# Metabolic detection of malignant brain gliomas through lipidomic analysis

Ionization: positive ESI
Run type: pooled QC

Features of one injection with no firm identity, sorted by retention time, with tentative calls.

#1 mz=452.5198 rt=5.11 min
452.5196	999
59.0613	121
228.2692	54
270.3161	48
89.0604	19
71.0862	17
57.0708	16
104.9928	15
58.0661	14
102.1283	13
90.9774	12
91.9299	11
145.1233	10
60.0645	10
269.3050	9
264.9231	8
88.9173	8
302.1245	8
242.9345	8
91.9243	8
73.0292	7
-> Fragments with one fitting formula: 145.1233 C8H17O2+, 102.1283 C6H16N+, 89.0604 C4H9O2+, 73.0292 C3H5O2+, 71.0862 C5H11+, 59.0613 C2H7N2+, 58.0661 C3H8N+, 57.0708 C4H9+.

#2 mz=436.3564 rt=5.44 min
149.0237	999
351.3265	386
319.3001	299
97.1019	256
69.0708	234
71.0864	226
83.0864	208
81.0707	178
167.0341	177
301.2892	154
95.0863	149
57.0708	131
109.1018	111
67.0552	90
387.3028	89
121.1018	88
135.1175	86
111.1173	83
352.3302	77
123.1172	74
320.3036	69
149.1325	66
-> Fragments with one fitting formula: 149.1325 C11H17+, 135.1175 C10H15+, 123.1172 C9H15+, 121.1018 C9H13+, 111.1173 C8H15+, 109.1018 C8H13+, 97.1019 C7H13+, 95.0863 C7H11+, 83.0864 C6H11+, 81.0707 C6H9+, 71.0864 C5H11+, 69.0708 C5H9+, 67.0552 C5H7+, 57.0708 C4H9+.

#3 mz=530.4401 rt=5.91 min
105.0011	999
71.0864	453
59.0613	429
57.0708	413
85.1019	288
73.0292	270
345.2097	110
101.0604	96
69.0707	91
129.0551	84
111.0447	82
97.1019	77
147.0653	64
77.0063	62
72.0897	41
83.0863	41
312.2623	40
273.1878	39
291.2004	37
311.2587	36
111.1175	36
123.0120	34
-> Fragments with one fitting formula: 101.0604 C5H9O2+, 97.1019 C7H13+, 85.1019 C6H13+, 73.0292 C3H5O2+, 71.0864 C5H11+, 69.0707 C5H9+, 59.0613 C2H7N2+, 57.0708 C4H9+.
